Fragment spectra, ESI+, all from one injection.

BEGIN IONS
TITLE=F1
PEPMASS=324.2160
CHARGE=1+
55.055 13 C4H7+
57.071 62 C4H9+
61.041 17
69.071 32 C5H9+
71.086 26 C5H11+
71.907 30
73.040 87
83.086 37 C6H11+
85.102 19 C6H13+
95.086 20 C7H11+
97.029 24 C5H5O2+
107.049 22 C7H7O+
109.103 15 C8H13+
111.118 23 C8H15+
121.101 19 C9H13+
123.117 28 C9H15+
129.079 14
135.080 14 C9H11O+ (C9H19NO3 lost)
137.135 15
149.023 82 C8H5O3+ (C10H25NO lost)
149.132 16
161.134 18 C12H17+ (C6H13NO4 lost)
211.180 17
219.175 100 C15H23O+ (C3H7NO3 lost)
223.076 31
233.060 15
237.110 13
279.206 15
END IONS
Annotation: Best ion formula, uncertain: C18H30NO4+. Confidence 0.56. tR 946 s. Collision energy 30.

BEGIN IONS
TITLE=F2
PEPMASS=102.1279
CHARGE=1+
57.070 1 C4H9+ (C2H7N lost)
58.066 6 C3H8N+ (C3H8 lost)
72.082 2 C4H10N+ (C2H6 lost)
74.097 15 C4H12N+ (C2H4 lost)
87.068 1
102.129 100 C6H16N+ (precursor)
END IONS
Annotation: Likely Triethylamine, CCN(CC)CC (C6H15N, [M+H]+). Confidence 0.78. tR 946 s. Collision energy 30.
Chance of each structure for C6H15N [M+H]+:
- Triethylamine, CCN(CC)CC 0.78
- not listed 0.22

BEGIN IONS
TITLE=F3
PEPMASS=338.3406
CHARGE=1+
55.055 17 C4H7+
57.071 67 C4H9+
67.055 17 C5H7+
69.071 67 C5H9+
71.086 59 C5H11+
81.071 45 C6H9+
83.086 90 C6H11+
85.102 38 C6H13+
89.060 17
95.086 71 C7H11+
97.102 100 C7H13+
100.076 24 C5H10NO+
107.086 20 C8H11+
109.101 46 C8H13+
111.118 62 C8H15+
114.092 38 C6H12NO+
121.102 34 C9H13+
123.116 27 C9H15+
125.132 26 C9H17+
128.108 22 C7H14NO+
135.117 38 C10H15+
137.133 18 C10H17+
139.111 20 C9H15O+ (C13H29N lost)
149.132 32 C11H17+ (C11H27NO lost)
163.148 20 C12H19+ (C10H25NO lost)
303.304 33
321.312 31
338.343 60 C22H44NO+ (precursor)
END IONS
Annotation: C22H44NO+; most likely C22H43NO as [M+H]+. No structure assigned. Confidence 0.94. tR 947 s. Collision energy 30.

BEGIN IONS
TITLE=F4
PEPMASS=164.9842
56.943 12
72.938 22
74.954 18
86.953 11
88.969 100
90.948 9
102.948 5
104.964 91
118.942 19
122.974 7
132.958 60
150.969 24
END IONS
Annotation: Likely inorganic or metal-containing ion. Confidence 0.80. tR 947 s. Collision energy 30.

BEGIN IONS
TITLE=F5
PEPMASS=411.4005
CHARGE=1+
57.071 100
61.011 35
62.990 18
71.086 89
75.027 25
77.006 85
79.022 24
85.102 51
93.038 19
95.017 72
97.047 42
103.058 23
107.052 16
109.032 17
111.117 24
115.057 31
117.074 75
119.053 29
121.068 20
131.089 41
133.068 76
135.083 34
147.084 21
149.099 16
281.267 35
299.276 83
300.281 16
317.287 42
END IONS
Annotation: Fragments with one fitting formula: 111.117 C8H15+, 85.102 C6H13+, 71.086 C5H11+. tR 948 s. Collision energy 30.

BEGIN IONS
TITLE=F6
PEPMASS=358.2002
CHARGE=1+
57.071 75 C4H9+
69.071 34 C5H9+
74.097 47 C4H12N+
81.071 48 C6H9+
83.086 49 C6H11+
88.076 64 C4H10NO+
91.054 53 C7H7+
95.086 60 C7H11+
97.102 37 C7H13+
109.101 100 C8H13+
111.080 44 C7H11O+
119.085 33 C9H11+
121.101 31 C9H13+
123.109 32
135.116 48
163.075 53 C10H11O2+ (C11H17NO2 lost)
179.072 57
187.821 29
195.174 31
301.156 39
344.786 33
END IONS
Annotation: Best ion formula, uncertain: C21H28NO4+. Confidence 0.69. tR 948 s. Collision energy 30.
Chance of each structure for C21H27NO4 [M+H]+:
- C=C1CCC(C)C(C)(C)C1C=CC(C)OC(=O)c1ccc([N+](=O)[O-])cc1 0.13
- CC1=CCC(C)C(C)(C)C1C=CC(C)OC(=O)c1ccc([N+](=O)[O-])cc1 0.06
- CC1=CCCC(C)(C)C12CCCC2(C)OC(=O)c1ccc([N+](=O)[O-])cc1 0.04
- not listed 0.77

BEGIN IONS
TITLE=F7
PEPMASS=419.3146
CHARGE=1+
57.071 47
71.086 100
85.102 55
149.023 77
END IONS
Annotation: Fragments with one fitting formula: 85.102 C6H13+, 71.086 C5H11+. tR 948 s. Collision energy 30.

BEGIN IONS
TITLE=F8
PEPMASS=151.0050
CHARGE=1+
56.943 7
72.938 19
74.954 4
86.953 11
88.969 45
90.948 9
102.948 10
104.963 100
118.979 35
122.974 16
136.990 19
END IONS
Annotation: Likely inorganic or metal-containing ion. Confidence 0.80. tR 948 s. Collision energy 30.

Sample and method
Organism: Homo sapiens
Mass spectrometer: Agilent 6545 QTOF
Preparation in this study: Cells washed with PBS, extracted with ice-cold 80% methanol by freeze-thaw cycles, lyophilized; reversed-phase C18 LC with Agilent 6545 QTOF, m/z 100-1200, DDA MS/MS.
Run details: material: breast cancer cells; strain: MDA-MB-231; genotype: KDM2B knockdown (shKDM2B); extract: 80% methanol; chromatography: Reversed phase; Agilent InfityLab Poroshell 120 SB-C18 (100 x 2.1mm, 2.7um)
Dataset: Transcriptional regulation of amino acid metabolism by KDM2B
